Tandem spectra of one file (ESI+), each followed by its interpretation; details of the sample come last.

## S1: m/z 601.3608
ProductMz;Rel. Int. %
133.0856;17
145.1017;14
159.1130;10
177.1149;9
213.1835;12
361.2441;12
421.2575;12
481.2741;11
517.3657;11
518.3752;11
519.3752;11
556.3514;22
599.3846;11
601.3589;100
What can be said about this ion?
Low-mass fragments fit 145.1017 C11H13+. Formula: undetermined. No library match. Observed at 5.8 min.

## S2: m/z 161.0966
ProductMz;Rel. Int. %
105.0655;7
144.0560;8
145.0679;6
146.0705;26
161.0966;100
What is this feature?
Likely formula C11H12O ([M+H]+, ion C11H13O+). Observed at 6.0 min.

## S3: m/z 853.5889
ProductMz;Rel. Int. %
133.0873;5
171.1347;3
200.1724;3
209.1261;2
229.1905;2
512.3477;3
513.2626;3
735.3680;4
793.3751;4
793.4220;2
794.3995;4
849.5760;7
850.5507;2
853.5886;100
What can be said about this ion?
Tentative composition C42H86NaO15+. This ion alone may not settle the call. Observed at 6.0 min.

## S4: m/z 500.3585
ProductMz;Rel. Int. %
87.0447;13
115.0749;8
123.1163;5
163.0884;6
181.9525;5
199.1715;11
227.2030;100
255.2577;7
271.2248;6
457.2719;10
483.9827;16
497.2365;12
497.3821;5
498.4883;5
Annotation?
Low-mass fragments fit 123.1163 C9H15+, 87.0447 C4H7O2+. Formula: undetermined. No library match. Observed at 8.7 min.

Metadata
Organism: Homo sapiens
Acquired on: maXis
Study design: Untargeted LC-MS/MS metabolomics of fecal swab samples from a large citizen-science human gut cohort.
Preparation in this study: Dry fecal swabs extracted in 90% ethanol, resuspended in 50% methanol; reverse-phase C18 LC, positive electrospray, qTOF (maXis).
Material: feces
Extract: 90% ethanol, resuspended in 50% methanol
Project: AmericanGut3K dataset
Keywords: Fecal
MassIVE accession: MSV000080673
